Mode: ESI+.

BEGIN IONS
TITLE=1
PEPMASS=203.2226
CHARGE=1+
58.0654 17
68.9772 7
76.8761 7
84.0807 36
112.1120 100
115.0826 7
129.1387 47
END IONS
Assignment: Best structure, with high confidence: Spermine, NCCCNCCCCNCCCN (C10H26N4, [M+H]+). Some main peaks are unassigned, so the spectrum may be mixed. Eluted at 593 s. CE 50.

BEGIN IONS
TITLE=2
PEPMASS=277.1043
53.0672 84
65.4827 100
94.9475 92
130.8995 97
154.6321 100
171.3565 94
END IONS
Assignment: Ion formula probably C10H22KO6+. Another ion of the same compound would help confirm this. Some main peaks are unassigned, so the spectrum may be mixed. The spectrum may be mixed. Eluted at 595 s. CE 50.

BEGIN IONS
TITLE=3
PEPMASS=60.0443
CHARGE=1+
42.0337 3 C2H4N+
43.0178 37 C2H3O+
48.0848 1
57.9604 1
60.0443 100 C2H6NO+ (precursor)
END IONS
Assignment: The ion is C2H6NO+. Likely class: Carboximidic acids and derivatives. (p = 1.00). Eluted at 597 s. CE 50.

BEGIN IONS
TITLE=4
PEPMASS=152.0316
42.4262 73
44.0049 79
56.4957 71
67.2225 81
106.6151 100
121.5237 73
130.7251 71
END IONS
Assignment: The ion is C5H7NNaO3+. Another ion of the same compound would help confirm this. Some main peaks are unassigned, so the spectrum may be mixed. Eluted at 599 s. CE 50.

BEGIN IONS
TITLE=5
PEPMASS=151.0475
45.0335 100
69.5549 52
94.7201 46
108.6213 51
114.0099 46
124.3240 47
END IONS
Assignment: Ion formula probably C5H8N2NaO2+. Another ion of the same compound would help confirm this. Some main peaks are unassigned, so the spectrum may be mixed. Eluted at 600 s. CE 50.

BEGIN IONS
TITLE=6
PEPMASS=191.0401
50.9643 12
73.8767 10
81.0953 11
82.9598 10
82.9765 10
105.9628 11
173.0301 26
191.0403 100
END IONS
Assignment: Reads as inorganic or metal-containing ion. (p = 0.65). Eluted at 602 s. CE 50.

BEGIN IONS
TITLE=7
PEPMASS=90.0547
44.0495 100 C2H6N+
55.0696 7
69.9263 8
72.0809 34
90.0553 13 C3H8NO2+ (precursor)
END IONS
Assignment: C3H8NO2+; most likely C3H7NO2 as [M+H]+. No structure assigned. (p = 0.84). Eluted at 605 s. CE 50.
Possible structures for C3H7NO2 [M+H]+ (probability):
  Sarcosine, CNCC(=O)O (0.34)
  beta-Alanine, NCCC(=O)O (0.04)
  not listed (0.62)

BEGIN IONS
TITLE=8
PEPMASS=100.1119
55.0543 30 C4H7+
59.0716 6
72.0809 8 C4H10N+
83.0855 10 C6H11+
100.1120 100 C6H14N+ (precursor)
END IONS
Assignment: C6H14N+; most likely C6H13N as [M+H]+. No structure assigned. Likely class: Organonitrogen compounds. (p = 0.88). Eluted at 605 s. CE 50.
Possible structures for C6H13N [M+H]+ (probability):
  Cyclohexylamine, NC1CCCCC1 (0.18)
  2-ethylbut-3-en-1-amine, C=CC(CC)CN (0.07)
  Hexamethyleneimine, C1CCCNCC1 (0.05)
  not listed (0.70)

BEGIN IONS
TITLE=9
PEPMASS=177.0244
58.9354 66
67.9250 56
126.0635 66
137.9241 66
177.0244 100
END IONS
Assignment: Reads as inorganic or metal-containing ion. (p = 0.65). Eluted at 608 s. CE 50.

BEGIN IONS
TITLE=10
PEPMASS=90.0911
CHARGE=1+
43.0975 10
44.0494 100 C2H6N+
72.0807 63 C4H10N+
90.0913 54 C4H12NO+ (precursor)
END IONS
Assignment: C4H12NO+; most likely C4H11NO as [M+H]+. No structure assigned. Likely class: Organonitrogen compounds. (p = 0.99) The spectrum may be mixed. Eluted at 608 s. CE 50.
Possible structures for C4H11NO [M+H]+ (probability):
  2-(ethylamino)ethanol, CCNCCO (0.27)
  Dimethylethanolamine, CN(C)CCO (0.25)
  3-(methylamino)propan-1-ol, CNCCCO (0.05)
  not listed (0.43)

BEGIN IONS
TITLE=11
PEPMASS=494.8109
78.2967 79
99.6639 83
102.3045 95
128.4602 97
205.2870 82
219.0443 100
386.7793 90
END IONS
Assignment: Reads as inorganic or metal-containing ion. A better scan would help confirm this. (p = 0.78). Eluted at 609 s. CE 50.

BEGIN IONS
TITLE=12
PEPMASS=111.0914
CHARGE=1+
42.0337 1 C2H4N+
70.0651 19 C4H8N+
111.0916 100 C6H11N2+ (precursor)
END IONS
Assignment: The ion is C6H11N2+. A better scan would help confirm this. (p = 0.97). Eluted at 623 s. CE 50.

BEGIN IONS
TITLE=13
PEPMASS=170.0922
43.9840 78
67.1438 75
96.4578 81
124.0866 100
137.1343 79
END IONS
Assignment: C7H12N3O2+; most likely C7H11N3O2 as [M+H]+. No structure assigned. Some main peaks are unassigned, so the spectrum may be mixed. Eluted at 625 s. CE 50.

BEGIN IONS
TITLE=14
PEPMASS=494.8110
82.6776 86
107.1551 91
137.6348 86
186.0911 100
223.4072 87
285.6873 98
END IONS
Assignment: Reads as inorganic or metal-containing ion. A better scan would help confirm this. (p = 0.78). Eluted at 631 s. CE 50.

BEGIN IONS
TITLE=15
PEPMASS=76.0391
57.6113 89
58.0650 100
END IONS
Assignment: Ion formula probably C2H6NO2+. A better scan would help confirm this. Some main peaks are unassigned, so the spectrum may be mixed. Eluted at 632 s. CE 50.

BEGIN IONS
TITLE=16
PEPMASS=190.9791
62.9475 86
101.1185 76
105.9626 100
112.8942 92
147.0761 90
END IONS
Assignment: Reads as inorganic or metal-containing ion. (p = 0.65). Eluted at 636 s. CE 50.

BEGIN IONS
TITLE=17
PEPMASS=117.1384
57.4902 20
58.0652 55 C3H8N+
59.7076 20
67.7387 20
72.0808 58 C4H10N+
100.1121 100 C6H14N+
END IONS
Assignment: C6H17N2+; most likely C6H16N2 as [M+H]+. No structure assigned. Likely class: Organonitrogen compounds. (p = 0.98). Eluted at 640 s. CE 50.

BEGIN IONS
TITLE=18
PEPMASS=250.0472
115.9121 45
134.0598 100 C8H8NO+
232.0367 73 C8H11NO5P+
END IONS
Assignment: C8H13NO6P+; most likely C8H12NO6P as [M+H]+. No structure assigned. (p = 0.76). Eluted at 643 s. CE 50.
Possible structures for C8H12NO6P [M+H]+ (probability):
  Pyridoxine phosphate, Cc1ncc(COP(=O)(O)O)c(CO)c1O (0.41)
  not listed (0.59)

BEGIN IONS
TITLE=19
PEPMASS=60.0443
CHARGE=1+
42.0338 2 C2H4N+
43.0178 38 C2H3O+
60.0443 100 C2H6NO+ (precursor)
END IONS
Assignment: The ion is C2H6NO+. (p = 1.00). Eluted at 648 s. CE 50.

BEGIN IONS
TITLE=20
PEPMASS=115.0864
44.0494 5 C2H6N+
45.0528 3
55.0542 23 C4H7+
70.0652 9 C4H8N+
72.0807 100 C4H10N+
98.0967 6
107.8466 3
115.0868 6 C5H11N2O+ (precursor)
END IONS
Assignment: C5H11N2O+; most likely C5H10N2O as [M+H]+. No structure assigned. (p = 0.89) The spectrum may be mixed. Eluted at 653 s. CE 50.

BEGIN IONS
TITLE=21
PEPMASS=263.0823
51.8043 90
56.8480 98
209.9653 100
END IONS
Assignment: The ion is C8H20KN2O3S+. Another ion of the same compound would help confirm this. Some main peaks are unassigned, so the spectrum may be mixed. Eluted at 659 s. CE 50.

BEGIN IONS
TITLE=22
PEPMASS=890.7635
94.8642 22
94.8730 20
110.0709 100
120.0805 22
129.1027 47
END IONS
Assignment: By mass alone: 120.0805 C8H10N+, 110.0709 C5H8N3+. Possible markers: 120.0805 (phenylalanine immonium), 110.0709 (histidine immonium). The spectrum may be mixed. Eluted at 665 s. CE 50.

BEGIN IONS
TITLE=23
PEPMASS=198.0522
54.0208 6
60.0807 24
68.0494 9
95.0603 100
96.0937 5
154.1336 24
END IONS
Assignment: Ion formula probably C5H13NO5P+. Another ion of the same compound would help confirm this. Some main peaks are unassigned, so the spectrum may be mixed. The spectrum may be mixed. Eluted at 668 s. CE 50.

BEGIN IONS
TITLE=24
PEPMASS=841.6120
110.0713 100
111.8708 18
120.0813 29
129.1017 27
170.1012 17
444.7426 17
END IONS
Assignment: By mass alone: 129.1017 C6H13N2O+, 110.0713 C5H8N3+. Possible markers: 110.0713 (histidine immonium). Eluted at 672 s. CE 50.

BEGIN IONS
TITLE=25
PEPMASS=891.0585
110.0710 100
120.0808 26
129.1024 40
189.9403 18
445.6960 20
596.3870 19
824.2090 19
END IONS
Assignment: By mass alone: 129.1024 C6H13N2O+, 120.0808 C8H10N+, 110.0710 C5H8N3+. Possible markers: 120.0808 (phenylalanine immonium), 110.0710 (histidine immonium). The spectrum may be mixed. Eluted at 673 s. CE 50.

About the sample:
Sample origin: Homo sapiens (uninfected)
Acquired on: Thermo Orbitrap Exploris 240
Dose: 41 µM
Health: uninfected
Material: red blood cells
Time: 8 h
Sample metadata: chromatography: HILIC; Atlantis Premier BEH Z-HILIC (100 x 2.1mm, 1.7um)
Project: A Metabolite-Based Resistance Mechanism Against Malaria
